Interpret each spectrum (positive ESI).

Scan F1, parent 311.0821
156.0780 100 C6H10N3O2+ from *Nc1cc(OC)nc(OC)n1
156.0126 43 C6H6NO2S+ from *S(=O)(=O)c1ccc(N)cc1
108.0446 35 C6H6NO+
311.0828 21 precursor
92.0497 20 C6H6N+ from *c1ccc(N)cc1
245.1046 14 C12H13N4O2+
154.0625 12 C6H8N3O2+ from *Nc1cc(OC)nc(OC)n1
173.0599 9
218.0240 9 C6H8N3O4S+ from *S(=O)(=O)Nc1cc(OC)nc(OC)n1
155.0697 8
157.0805 7
230.0811 6
127.0507 4
141.0539 3
110.0604 3
109.0482 3
125.0591 3
157.0159 3
Assignment: Likely Sulfadimethoxine, COc1cc(NS(=O)(=O)c2ccc(N)cc2)nc(OC)n1 (C12H14N4O4S, [M+H]+). Likely class: Benzene and substituted derivatives. Retention 3.8 min.
Ranked candidates for C12H14N4O4S [M+H]+: Sulfadimethoxine, COc1cc(NS(=O)(=O)c2ccc(N)cc2)nc(OC)n1, p=79%; sulphamoprine, COc1cc(OC)nc(NS(=O)(=O)c2ccc(N)cc2)n1, p=9%; Sulfadoxine, COc1ncnc(NS(=O)(=O)c2ccc(N)cc2)c1OC, p=5%; not listed, p=7%

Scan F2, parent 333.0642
109.1015 100 C8H13+
333.0639 73 precursor
110.1049 27
331.2328 25
127.1123 22
149.0609 18 C9H9O2+
98.9758 18 H3O4S+
330.2285 13
144.1028 12
67.0540 10 C5H7+
128.1161 10
116.9871 10
145.1049 8
85.0293 6 C4H5O2+
250.9420 5
121.1029 5
157.1021 5
190.9880 5
105.0361 5
271.2069 5
107.0852 4 C8H11+
83.0853 4 C6H11+
Assignment: Likely Sulfadimethoxine, COc1cc(NS(=O)(=O)c2ccc(N)cc2)nc(OC)n1 (C12H14N4O4S, [M+Na]+). Likely class: Benzene and substituted derivatives. This ion alone may not settle the call. Retention 3.9 min.

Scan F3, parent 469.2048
165.0923 100 C10H13O2+
293.1739 42 C15H26NaO4+
291.1594 12
385.0526 11
141.0181 9 C6H5O4+
261.1522 9
279.1590 7
166.0945 6
294.1771 5
295.1557 5 C16H23O5+
151.0749 4
295.1888 4
142.9398 4
290.1691 4
203.0695 3
344.1781 3
386.0491 2
341.1252 2
469.2025 2 precursor
296.1355 2
137.0924 2
Assignment: Best ion formula, uncertain: C21H34NaO10+. Retention 3.9 min.

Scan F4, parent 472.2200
165.0927 100 C10H13O2+
295.1888 21
166.0963 13
261.1514 13 C19H19N+•
279.1615 11 C16H23O4+
269.1059 11
167.0700 10
289.1323 9
296.1974 8
142.9392 8
313.1316 7
141.0198 6 C6H5O4+
271.1250 6
295.1516 6
285.1019 6
287.1190 6
253.1501 5
217.1284 5
253.1165 5
217.1583 5
345.0881 4
307.0480 4
Assignment: Likely alpha-CEHC glucuronide, Cc1c(C)c2c(c(C)c1OC1OC(C(=O)O)C(O)C(O)C1O)CCC(C)(CCC(=O)O)O2 or a close isomer (C22H30O10, [M+NH4]+). This scan alone may not settle the call. Retention 3.9 min.
Ranked candidates for C22H30O10 [M+NH4]+: alpha-CEHC glucuronide, Cc1c(C)c2c(c(C)c1OC1OC(C(=O)O)C(O)C(O)C1O)CCC(C)(CCC(=O)O)O2, p=33%; not listed, p=67%

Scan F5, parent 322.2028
151.0766 100 C9H11O2+
85.0285 19 C4H5O2+
152.0803 13
203.0710 12
255.0940 10
237.0820 8
163.0772 8
123.0806 7 C8H11O+
229.1256 6
79.0550 6 C6H7+
Assignment: Best ion formula, uncertain: C18H28NO4+. Retention 3.9 min.

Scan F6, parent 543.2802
331.2278 100 C21H31O3+
271.2072 62 C19H27O+
313.2192 35 C21H29O2+
141.0193 27 C6H5O4+
332.2309 24
253.1969 21 C19H25+
295.2079 17 C21H27O+
272.2108 16
283.2063 12 C20H27O+
347.2231 11 C21H31O4+
329.2117 11 C21H29O3+
349.2380 10 C21H33O4+
314.2201 10
161.0967 10 C11H13O+
149.1355 8
254.2003 6
159.0309 6
287.2050 5
269.1924 5 C19H25O+
175.1108 4
113.0242 4 C5H5O3+
333.2368 4
Assignment: Tentatively Cortolone-3-glucuronide, CC12CC(OC3OC(C(=O)O)C(O)C(O)C3O)CCC1CCC1C2C(=O)CC2(C)C1CCC2(O)C(O)CO or a related isomer (C27H42O11, [M+H]+). Likely class: Steroids and steroid derivatives. Retention 3.9 min.
Ranked candidates for C27H42O11 [M+H]+: CC12CCC(OC3OC(C(=O)O)C(O)C(O)C3O)CC1CCC1C2C(=O)CC2(C)C1CCC2(O)C(O)CO, p=23%; Cortolone-3-glucuronide, CC12CC(OC3OC(C(=O)O)C(O)C(O)C3O)CCC1CCC1C2C(=O)CC2(C)C1CCC2(O)C(O)CO, p=13%; CC12CCC(O)CC1CCC1C2C(O)CC2(C)C1CCC2(O)C(=O)COC1OC(C(=O)O)C(O)C(O)C1O, p=5%; not listed, p=59%

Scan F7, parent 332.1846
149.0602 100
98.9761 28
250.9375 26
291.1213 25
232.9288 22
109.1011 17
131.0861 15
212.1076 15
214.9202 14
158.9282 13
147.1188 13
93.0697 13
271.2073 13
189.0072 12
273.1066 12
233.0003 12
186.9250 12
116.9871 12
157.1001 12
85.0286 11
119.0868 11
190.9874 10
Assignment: Ion formula C17H27NNaO4+; adduct and structure open. This ion alone may not settle the call. Some main peaks are unassigned, so the spectrum may be mixed. Retention 4.0 min.

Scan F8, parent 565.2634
389.2312 100 C21H34NaO5+
565.2626 31 precursor
390.2341 27
387.2139 17 C21H32NaO5+
199.0231 12 C6H8NaO6+
563.2458 7
391.2426 5
388.2207 4
303.0555 3
446.8663 3
217.0334 3
522.2753 3
405.2264 2
504.2648 2
Assignment: Ion C27H42NaO11+, likely [M+Na]+ of C27H42O11; structure open. This scan alone may not settle the call. Retention 4.0 min.
Ranked candidates for C27H42O11 [M+Na]+: Cortolone-3-glucuronide, CC12CC(OC3OC(C(=O)O)C(O)C(O)C3O)CCC1CCC1C2C(=O)CC2(C)C1CCC2(O)C(O)CO, p=19%; CC12CCC(O)CC1CCC1C2C(O)CC2(C)C1CCC2(O)C(=O)COC1OC(C(=O)O)C(O)C(O)C1O, p=10%; CC12CCC(OC3OC(C(=O)O)C(O)C(O)C3O)CC1CCC1C2C(O)CC2(C)C1CCC2(O)C(=O)CO, p=7%; CC12CC(=O)C(OC3OC(C(=O)O)C(O)C(O)C3O)CC1CCC1C2C(O)CC2(C)C1CCC2(O)CCO, p=5%; not listed, p=59%

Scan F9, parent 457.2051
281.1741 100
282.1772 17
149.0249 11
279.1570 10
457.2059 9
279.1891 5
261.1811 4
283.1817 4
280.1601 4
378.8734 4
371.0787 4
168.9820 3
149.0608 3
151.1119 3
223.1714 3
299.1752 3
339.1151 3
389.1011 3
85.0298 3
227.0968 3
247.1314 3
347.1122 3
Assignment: Reads as metal adduct ion. Retention 4.0 min.

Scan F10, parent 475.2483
475.2487 100 precursor
253.1448 73 C14H21O4+
85.0288 56 C4H5O2+
151.1123 35 C10H15O+
169.1239 21 C10H17O2+
122.0272 21 C3H8NO2S+
144.1020 19 C7H14NO2+
256.1569 18 C13H22NO4+
130.0866 17 C6H12NO2+
287.1169 16 C10H23O7S+
315.1495 16 C12H27O7S+
164.0386 16 C5H10NO3S+
123.1173 14 C9H15+
254.1472 11
314.2327 8 C17H32NO4+
269.1079 7 C10H21O6S+
109.1021 7 C8H13+
346.2059 7 C17H32NO4S+
298.2013 6 C16H28NO4+
204.1049 5
305.1274 5
81.0696 4 C6H9+
Assignment: Ion C22H39N2O7S+, likely [M+H]+ of C22H38N2O7S; structure open. Retention 4.1 min.
Ranked candidates for C22H38N2O7S [M+H]+: CCCCCC=CC(CC(=O)OC(CC(=O)[O-])C[N+](C)(C)C)SCC(NC(C)=O)C(=O)O (in silico), p=17%; not listed, p=83%

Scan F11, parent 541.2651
329.2130 100 C21H29O3+
347.2233 93 C21H31O4+
311.2014 28 C21H27O2+
348.2260 25
330.2160 25
269.1923 15 C19H25O+
149.1339 15 C11H17+
299.2026 13 C20H27O2+
271.2068 13 C19H27O+
141.0184 10 C6H5O4+
293.1925 9 C21H25O+
243.1757 9 C17H23O+
365.2343 8 C21H33O5+
312.2052 8
283.2064 7 C20H27O+
253.1965 7 C19H25+
317.2130 7 C20H29O3+
225.1670 6
287.2029 6 C19H27O2+
281.1921 5 C20H25O+
251.1819 5 C19H23+
175.1135 4 C12H15O+
Assignment: Tentatively CC12CCC(OC3OC(C(=O)O)C(O)C(O)C3O)CC1CCC1C2C(=O)CC2(C)C1CCC2(O)C(=O)CO or a related isomer (C27H40O11, [M+H]+). Retention 4.1 min.
Ranked candidates for C27H40O11 [M+H]+: CC12CCC(OC3OC(C(=O)O)C(O)C(O)C3O)CC1CCC1C2C(=O)CC2(C)C1CCC2(O)C(=O)CO, p=33%; CC12CCC(O)CC1CCC1C2C(=O)CC2(C)C1CCC2(O)C(=O)COC1OC(C(=O)O)C(O)C(O)C1O, p=23%; not listed, p=44%

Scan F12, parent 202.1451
114.1282 100 C7H16N+
176.9803 16
84.9602 11
115.1305 9
158.9708 5
116.9984 4
98.9883 4
174.9867 4
194.9906 3
144.9924 3
132.9693 3
115.0518 3
160.1327 2
105.0706 2
140.9574 2
147.0867 2
153.0197 2
150.9733 2
Assignment: Likely N-Acetylaminooctanoic acid, CCCCCCC(NC(C)=O)C(=O)O (C10H19NO3, [M+H]+). Likely class: Carboxylic acids and derivatives. Retention 4.1 min.
Ranked candidates for C10H19NO3 [M+H]+: N-Acetylaminooctanoic acid, CCCCCCC(NC(C)=O)C(=O)O, p=74%; not listed, p=26%

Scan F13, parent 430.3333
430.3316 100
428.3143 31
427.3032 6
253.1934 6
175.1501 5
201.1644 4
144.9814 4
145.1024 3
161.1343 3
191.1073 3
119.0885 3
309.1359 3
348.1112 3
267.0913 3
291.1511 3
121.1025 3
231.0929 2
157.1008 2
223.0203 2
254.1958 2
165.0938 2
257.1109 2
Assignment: Best ion formula, uncertain: C27H44NO3+. Retention 4.1 min.

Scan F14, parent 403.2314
331.2109 100 C15H32NaO6+
403.2318 75 precursor
332.2118 19
160.0306 4
135.1189 3
333.2142 2
235.0875 2
250.9428 2
159.1169 2
Assignment: Best ion formula, uncertain: C18H36NaO8+. This scan alone may not settle the call. Retention 4.2 min.
Ranked candidates for C18H36O8 [M+Na]+: CCC(C)COCCOCCOCCOCCOCCOCCC(=O)O, p=17%; CCCCCOCCOCCOCCOCCOCCOCCC(=O)O, p=4%; CC(O)COC(C)COC(C)COC(C)COC(C)COCCC(=O)O, p=3%; CC(O)COC(C)COC(C)COC(C)COC(C)COC(C)C(=O)O (in silico), p=3%; not listed, p=73%

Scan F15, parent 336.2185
85.0285 100 C4H5O2+
147.1177 54 C11H15+
336.2187 42 precursor
144.1025 22 C7H14NO2+
250.9389 22
105.0700 22 C8H9+
277.1469 21
258.9640 15
157.0513 15
133.0660 15 C9H9O+
119.0858 13 C9H11+
232.9287 12
133.1022 12 C10H13+
175.1118 12 C12H15O+
91.0541 8 C7H7+
222.9455 6
214.9169 6
157.1022 5 C12H13+
81.0698 5 C6H9+
158.9289 5
129.0748 5
109.0626 4
Assignment: Tentatively the lipid CAR 12:4 (C19H29NO4, [M+H]+). Retention 4.2 min.

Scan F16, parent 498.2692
287.2021 100 C19H27O2+
269.1904 56 C19H25O+
251.1815 48 C19H23+
141.0197 44 C6H5O4+
288.2061 24
301.1104 22
213.1655 20 C16H21+
270.1953 16
231.1775 15
252.1836 12
271.2058 12 C19H27O+
283.0990 11
241.0764 9
259.0856 9
229.1593 8 C16H21O+
197.1363 8
241.1988 8
157.1017 7 C12H13+
159.0333 7
199.1513 7
223.0672 7
327.1975 7
Assignment: Ion C25H40NO9+, likely [M+NH4]+ of C25H36O9; structure open. Retention 4.3 min.
Ranked candidates for C25H36O9 [M+NH4]+: 11-Oxo-androsterone glucuronide, CC12CC(=O)C3C(CCC4CC(OC5OC(C(=O)O)C(O)C(O)C5O)CCC43C)C1CCC2=O, p=10%; not listed, p=90%

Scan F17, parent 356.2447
356.2442 100 precursor
135.1175 91 C10H15+
153.1288 33 C10H17O+
107.0865 29 C8H11+
93.0702 24 C7H9+
144.1028 21 C7H14NO2+
109.1026 17 C8H13+
97.0642 14
136.1214 11
85.0295 11 C4H5O2+
79.0539 9 C6H7+
297.1729 7
213.0772 7 C10H13O5+
95.0836 6
133.1014 4 C10H13+
145.0514 4
259.1196 4
71.0477 4
111.0808 4 C7H11O+
81.0706 4 C6H9+
69.0693 4 C5H9+
108.0904 4
Assignment: Ion C19H34NO5+, likely [M+H]+ of C19H33NO5; structure open. Retention 4.3 min.

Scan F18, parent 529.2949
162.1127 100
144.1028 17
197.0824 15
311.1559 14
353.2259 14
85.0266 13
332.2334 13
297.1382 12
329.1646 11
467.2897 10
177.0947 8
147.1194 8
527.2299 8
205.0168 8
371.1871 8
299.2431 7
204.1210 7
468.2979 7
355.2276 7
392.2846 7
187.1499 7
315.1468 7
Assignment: Small ions: 144.1028 C7H14NO2+. Retention 4.3 min.

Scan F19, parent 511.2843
511.2849 100 precursor
130.0873 33 C6H12NO2+
85.0286 25 C4H5O2+
331.1911 23 C20H27O4+
309.1383 22 C13H25O6S+
144.1029 21 C7H14NO2+
145.1046 13 C8H17S+
131.0874 11
173.1333 8 C13H17+
183.0645 7
159.1187 7
313.1070 7
187.1509 6
332.1982 6 C20H28O4+•
93.0709 6 C7H9+
242.1383 6
133.1014 6 C10H13+
291.1307 6 C16H21NO2S+•
119.0861 5 C9H11+
243.1425 5 C13H23O2S+
390.2641 5 C23H36NO4+
392.2806 5 C23H38NO4+
Assignment: Best ion formula, uncertain: C26H43N2O6S+. Retention 4.4 min.

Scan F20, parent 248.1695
135.1179 100 C10H15+
153.1288 60 C10H17O+
107.0849 40
97.0648 40 C6H9O+
95.0854 28 C7H11+
109.1026 27 C8H13+
69.0696 26 C5H9+
93.0696 26 C7H9+
83.0853 19 C6H11+
79.0546 14 C6H7+
136.1202 14
111.0820 13 C7H11O+
81.0684 11
84.9608 10
143.0914 10
98.9810 9
171.1394 9 C10H19O2+
231.1440 9
111.1169 9 C8H15+
73.0301 8
83.0488 8 C5H7O+
91.0528 7
Assignment: Ion formula C12H26NO2S+; adduct and structure open. This scan alone may not settle the call. Retention 4.4 min.

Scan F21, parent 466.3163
289.2177 100 C19H29O2+
271.2069 83 C19H27O+
272.2090 25
289.1421 22
189.1295 19
161.1005 19
290.2194 18
175.1140 12
133.1015 12 C10H13+
412.2859 10 C26H38NO3+
309.1363 9 C16H21O6+
159.1174 9 C12H15+
253.1958 9 C19H25+
135.0803 9 C9H11O+
147.1158 9
161.1350 9
285.1041 9
149.1349 8
149.0993 7
267.0956 7
409.2870 7
109.1000 7
Assignment: Best ion formula, uncertain: C26H44NO6+. This scan alone may not settle the call. Retention 4.4 min.

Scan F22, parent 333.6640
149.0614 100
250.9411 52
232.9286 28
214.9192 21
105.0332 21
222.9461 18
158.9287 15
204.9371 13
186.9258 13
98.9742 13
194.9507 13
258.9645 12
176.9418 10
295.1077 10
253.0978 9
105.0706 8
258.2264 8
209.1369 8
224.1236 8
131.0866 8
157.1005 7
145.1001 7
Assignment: Small ions: 131.0866 C10H11+, 105.0706 C8H9+. Retention 4.4 min.

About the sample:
Species: Homo sapiens
Instrument: impact
Run details: method: C18 RP-UHPLC, positive mode, Bruker Maxis Impact; material: Urine; clinical group: type 1 diabetes
Data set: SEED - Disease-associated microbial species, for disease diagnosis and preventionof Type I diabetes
Keywords: SEED Grants, GNPS, Metabolomics, Type 1 Diabetes
MassIVE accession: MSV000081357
